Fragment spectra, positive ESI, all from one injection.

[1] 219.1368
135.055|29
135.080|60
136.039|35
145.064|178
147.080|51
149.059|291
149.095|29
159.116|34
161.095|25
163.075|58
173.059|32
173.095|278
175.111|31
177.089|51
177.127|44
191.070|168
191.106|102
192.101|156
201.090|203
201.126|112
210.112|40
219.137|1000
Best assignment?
C14H19O2+; most likely C14H18O2 as [M+H]+. No structure assigned. (p = 0.88). RT 369 s.
Assigned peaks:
219.137 C14H19O2+ (precursor)
201.126 C14H17O+ (H2O lost)
191.106 C12H15O2+ (C2H4 lost)
177.127 C12H17O+ (C2H2O lost)
177.089 C11H13O2+ (C3H6 lost)
175.111 C12H15O+ (C2H4O lost)
173.095 C12H13O+ (C2H6O lost)
163.075 C10H11O2+ (C4H8 lost)
161.095 C11H13O+ (C3H6O lost)
159.116 C12H15+ (C2H4O2 lost)
149.095 C10H13O+ (C4H6O lost)
149.059 C9H9O2+ (C5H10 lost)
147.080 C10H11O+ (C4H8O lost)
145.064 C10H9O+ (C4H10O lost)
135.080 C9H11O+ (C5H8O lost)

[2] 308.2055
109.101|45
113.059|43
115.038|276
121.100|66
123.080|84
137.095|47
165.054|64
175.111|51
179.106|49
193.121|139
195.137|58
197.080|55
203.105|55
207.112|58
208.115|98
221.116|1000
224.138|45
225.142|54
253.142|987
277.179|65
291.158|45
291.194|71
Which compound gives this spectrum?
Small ions: 123.080 C8H11O+, 121.100 C9H13+. Formula: undetermined. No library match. RT 347 s.

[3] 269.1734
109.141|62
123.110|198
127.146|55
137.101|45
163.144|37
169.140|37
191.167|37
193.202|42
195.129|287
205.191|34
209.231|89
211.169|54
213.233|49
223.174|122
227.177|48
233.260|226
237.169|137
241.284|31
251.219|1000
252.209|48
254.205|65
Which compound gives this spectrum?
Ion formula C15H25O4+; adduct and structure open. This scan alone may not settle the call. Much of the strong signal is not assigned to this ion. RT 379 s.

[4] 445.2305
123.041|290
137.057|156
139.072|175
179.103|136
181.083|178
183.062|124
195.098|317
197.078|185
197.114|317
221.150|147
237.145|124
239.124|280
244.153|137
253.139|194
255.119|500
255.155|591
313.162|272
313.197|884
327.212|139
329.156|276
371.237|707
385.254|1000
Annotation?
Ion formula probably C24H33N2O6+. Another ion of the same compound would help confirm this. RT 363 s.

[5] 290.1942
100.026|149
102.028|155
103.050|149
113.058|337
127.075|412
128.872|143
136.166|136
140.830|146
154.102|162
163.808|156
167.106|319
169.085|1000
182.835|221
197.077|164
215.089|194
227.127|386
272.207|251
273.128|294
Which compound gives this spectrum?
Ion formula probably C14H28NO5+. This spectrum alone may not be enough to confirm it. RT 320 s.

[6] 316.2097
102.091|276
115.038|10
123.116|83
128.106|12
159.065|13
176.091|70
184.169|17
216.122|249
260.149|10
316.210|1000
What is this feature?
[M+H]+ of C16H29NO5; a weak lead is COC(=O)CCC(=O)OCCN1C(C)(C)CC(O)CC1(C)C or something close to it. Class: Fatty Acyls. (p = 0.52). RT 304 s.
Possible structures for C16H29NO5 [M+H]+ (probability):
COC(=O)CCC(=O)OCCN1C(C)(C)CC(O)CC1(C)C (0.44)
C=C(CC(=O)OC)OOCCN1C(C)(C)CC(O)CC1(C)C (0.07)
COC(=O)CCC(=O)OCCN1C(C)(C)CCC(O)C1(C)C (0.05)
something else (0.44)
Assigned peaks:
316.210 C16H30NO5+ (precursor)
216.122 C10H18NO4+ (C6H12O lost)
184.169 C11H22NO+ (C5H8O4 lost)
176.091 C7H14NO4+ (C9H16O lost)
159.065 C7H11O4+ (C9H19NO lost)
128.106 C7H14NO+ (C9H16O4 lost)
123.116 C9H15+ (C7H15NO5 lost)
102.091 C5H12NO+

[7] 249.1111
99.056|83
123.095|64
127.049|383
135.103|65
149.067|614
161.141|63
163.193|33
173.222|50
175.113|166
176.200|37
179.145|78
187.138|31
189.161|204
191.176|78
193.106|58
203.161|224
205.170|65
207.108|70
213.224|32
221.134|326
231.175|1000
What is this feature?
Ion formula C14H17O4+; adduct and structure open. This scan alone may not settle the call. Much of the strong signal is not assigned to this ion. RT 358 s.

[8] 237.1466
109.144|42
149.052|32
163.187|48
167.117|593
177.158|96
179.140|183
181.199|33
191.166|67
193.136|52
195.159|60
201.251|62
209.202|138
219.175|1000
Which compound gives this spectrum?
Ion formula C14H21O3+; adduct and structure open. This scan alone may not settle the call. Much of the strong signal is not assigned to this ion. RT 341 s.

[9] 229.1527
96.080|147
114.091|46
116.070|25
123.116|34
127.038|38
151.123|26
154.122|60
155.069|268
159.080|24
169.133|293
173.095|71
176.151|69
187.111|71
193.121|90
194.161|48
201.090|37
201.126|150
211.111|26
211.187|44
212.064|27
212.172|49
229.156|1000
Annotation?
C11H21N2O3+; most likely C11H20N2O3 as [M+H]+. No structure assigned. This scan alone may not settle the call. (p = 0.76). RT 338 s.
Assigned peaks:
229.156 C11H21N2O3+ (precursor)
169.133 C9H17N2O+ (C2H4O2 lost)
155.069 C8H11O3+ (C3H10N2 lost)
154.122 C9H16NO+ (C2H5NO2 lost)
151.123 C9H15N2+ (C2H6O3 lost)
127.038 C6H7O3+ (C5H14N2 lost)
123.116 C9H15+ (C2H6N2O3 lost)
116.070 C5H10NO2+ (C6H11NO lost)
114.091 C6H12NO+ (C5H9NO2 lost)
96.080 C6H10N+ (C5H11NO3 lost)

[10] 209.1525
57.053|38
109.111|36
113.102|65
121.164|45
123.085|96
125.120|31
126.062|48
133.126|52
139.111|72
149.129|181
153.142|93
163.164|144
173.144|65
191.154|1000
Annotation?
Ion formula C13H21O2+; adduct and structure open. This scan alone may not settle the call. Much of the strong signal is not assigned to this ion. RT 323 s.

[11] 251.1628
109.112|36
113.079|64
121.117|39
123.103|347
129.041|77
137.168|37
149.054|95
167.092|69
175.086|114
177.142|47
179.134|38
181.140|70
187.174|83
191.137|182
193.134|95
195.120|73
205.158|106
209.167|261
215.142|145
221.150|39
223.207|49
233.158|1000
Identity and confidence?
Ion formula probably C15H23O3+. Much of the strong signal is not assigned to this ion. RT 367 s.

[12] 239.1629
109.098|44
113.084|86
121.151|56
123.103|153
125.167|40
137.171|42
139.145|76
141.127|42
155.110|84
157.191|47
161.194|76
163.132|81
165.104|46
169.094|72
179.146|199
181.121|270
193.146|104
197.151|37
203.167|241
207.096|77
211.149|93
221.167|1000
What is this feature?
Ion formula C14H23O3+; adduct and structure open. This scan alone may not settle the call. Much of the strong signal is not assigned to this ion. RT 332 s.

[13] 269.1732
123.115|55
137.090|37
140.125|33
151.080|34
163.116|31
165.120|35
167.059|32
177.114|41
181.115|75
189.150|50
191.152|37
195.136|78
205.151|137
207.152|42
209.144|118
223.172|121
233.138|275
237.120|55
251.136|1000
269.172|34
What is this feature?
Ion formula C15H25O4+; adduct and structure open. This scan alone may not settle the call. Much of the strong signal is not assigned to this ion. RT 308 s.

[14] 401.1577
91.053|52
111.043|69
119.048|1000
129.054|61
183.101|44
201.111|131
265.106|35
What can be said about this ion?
Ion formula probably C22H25O7+. (p = 0.65). RT 380 s.
Possible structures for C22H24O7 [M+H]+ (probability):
Cc1ccc(C(=O)OCC2OC(O)C(C)(O)C2OC(=O)c2ccc(C)cc2)cc1 (0.27)
COC(=O)CC(OC(=O)c1ccccc1C)C(O)COC(=O)c1ccccc1C (0.04)
Cc1ccc(C(=O)OC2OC3COC(c4ccc(C)cc4)OC3C(O)C2O)cc1 (0.04)
Cc1ccccc1C(=O)OCC1OC(O)C(C)(O)C1OC(=O)c1ccccc1C (0.04)
something else (0.61)
Assigned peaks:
201.111 C10H17O4+
183.101 C10H15O3+
129.054 C6H9O3+
119.048 C8H7O+
111.043 C6H7O2+
91.053 C7H7+

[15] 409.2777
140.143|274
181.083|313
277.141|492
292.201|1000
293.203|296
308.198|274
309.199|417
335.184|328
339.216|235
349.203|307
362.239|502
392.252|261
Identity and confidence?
Mass differences fit NH3 to 392.252. Small ions: 140.143 C9H18N+. Formula: undetermined. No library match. RT 348 s.

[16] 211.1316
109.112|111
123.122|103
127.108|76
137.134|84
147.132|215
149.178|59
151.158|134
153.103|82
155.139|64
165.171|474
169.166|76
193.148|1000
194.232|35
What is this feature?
Ion formula C12H19O3+; adduct and structure open. This scan alone may not settle the call. Much of the strong signal is not assigned to this ion. RT 340 s.

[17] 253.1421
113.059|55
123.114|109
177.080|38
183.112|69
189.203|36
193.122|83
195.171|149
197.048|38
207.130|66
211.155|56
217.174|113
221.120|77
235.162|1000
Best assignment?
Ion formula C14H21O4+; adduct and structure open. This scan alone may not settle the call. Much of the strong signal is not assigned to this ion. RT 342 s.

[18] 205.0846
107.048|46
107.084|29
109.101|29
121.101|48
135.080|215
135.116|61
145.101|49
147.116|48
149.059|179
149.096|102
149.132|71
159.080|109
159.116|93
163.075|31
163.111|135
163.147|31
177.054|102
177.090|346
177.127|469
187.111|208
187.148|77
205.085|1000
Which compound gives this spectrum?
Ion formula probably C12H13O3+. RT 346 s.

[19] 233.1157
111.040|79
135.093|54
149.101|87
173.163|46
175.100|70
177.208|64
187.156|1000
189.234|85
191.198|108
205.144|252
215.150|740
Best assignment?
Ion formula C14H17O3+; adduct and structure open. This scan alone may not settle the call. Much of the strong signal is not assigned to this ion. RT 379 s.

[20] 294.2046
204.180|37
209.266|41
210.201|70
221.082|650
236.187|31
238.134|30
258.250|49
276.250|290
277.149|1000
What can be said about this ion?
Ion formula probably C17H28NO3+. Much of the strong signal is not assigned to this ion. RT 342 s.

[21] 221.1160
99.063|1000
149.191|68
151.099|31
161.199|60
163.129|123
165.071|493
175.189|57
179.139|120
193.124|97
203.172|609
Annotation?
Ion formula C13H17O3+; adduct and structure open. This scan alone may not settle the call. Much of the strong signal is not assigned to this ion. RT 363 s.

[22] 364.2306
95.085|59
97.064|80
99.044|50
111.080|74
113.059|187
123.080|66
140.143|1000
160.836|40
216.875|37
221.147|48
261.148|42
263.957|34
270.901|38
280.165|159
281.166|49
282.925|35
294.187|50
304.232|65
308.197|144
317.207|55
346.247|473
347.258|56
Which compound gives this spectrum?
Small ions: 140.143 C9H18N+, 123.080 C8H11O+, 113.059 C6H9O2+, 111.080 C7H11O+, 99.044 C5H7O2+, 97.064 C6H9O+, 95.085 C7H11+. Formula: undetermined. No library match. RT 328 s.

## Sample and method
Source: Homo sapiens
Acquired on: LTQ Orbitrap Velos
Study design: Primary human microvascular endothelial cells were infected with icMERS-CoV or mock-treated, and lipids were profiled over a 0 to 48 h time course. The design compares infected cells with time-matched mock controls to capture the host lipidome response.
Treatment: mock infection
Time: 12 h
Material: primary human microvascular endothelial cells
Extract: MPLEx chloroform phase (lipids)
Method: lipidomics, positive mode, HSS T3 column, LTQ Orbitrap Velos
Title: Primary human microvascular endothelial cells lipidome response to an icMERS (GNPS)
